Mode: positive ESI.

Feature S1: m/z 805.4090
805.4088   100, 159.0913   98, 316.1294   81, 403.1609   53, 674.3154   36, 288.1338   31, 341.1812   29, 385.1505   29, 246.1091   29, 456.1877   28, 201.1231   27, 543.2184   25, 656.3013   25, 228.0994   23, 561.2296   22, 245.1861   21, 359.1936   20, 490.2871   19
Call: Peaks explained: 316.1294 C16H18N3O4+, 159.0913 C10H11N2+. [M+H]+ of C37H56N8O12; a weak lead is CC(C)CC(NC(=O)C(C)NC(=O)C(CO)NC(=O)C(CC(C)C)NC(=O)C(Cc1c[nH]c2ccccc12)NC(=O)C(CCC(=O)O)NC(=O)C(N)CO)C(=O)O or something close to it. Likely class: Polypeptides. RT = 256 s

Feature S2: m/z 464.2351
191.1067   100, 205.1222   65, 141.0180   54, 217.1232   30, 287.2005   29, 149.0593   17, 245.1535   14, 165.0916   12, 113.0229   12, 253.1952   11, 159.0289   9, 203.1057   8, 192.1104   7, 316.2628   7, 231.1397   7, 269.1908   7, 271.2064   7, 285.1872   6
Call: Ion formula probably C25H35O8+. What was isolated is the M+1 isotope of that ion. RT = 359 s

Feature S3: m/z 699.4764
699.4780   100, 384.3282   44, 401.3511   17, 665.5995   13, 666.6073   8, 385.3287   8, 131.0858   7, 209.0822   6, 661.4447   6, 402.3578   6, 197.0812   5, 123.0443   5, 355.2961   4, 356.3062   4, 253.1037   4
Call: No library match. Formula: undetermined. Fragments with one fitting formula: 131.0858 C10H11+, 123.0443 C7H7O2+. RT = 577 s

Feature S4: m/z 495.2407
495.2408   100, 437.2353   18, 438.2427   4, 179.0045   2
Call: Ion formula probably C25H36N4NaO3S+. RT = 223 s.
Chance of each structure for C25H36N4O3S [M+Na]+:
  CCCCCCCCCC=CC=CC(SCCC(=O)O)C(O)c1cccc(-c2nn[nH]n2)c1 (0.35)
  other (0.65)

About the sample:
Source: Homo sapiens
Instrument: maXis
Preparation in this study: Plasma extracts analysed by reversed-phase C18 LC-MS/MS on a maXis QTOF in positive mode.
Material: blood plasma
Method: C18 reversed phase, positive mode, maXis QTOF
Dataset: ONR - Human-Plasma - QTOF
Tags: human, plasma
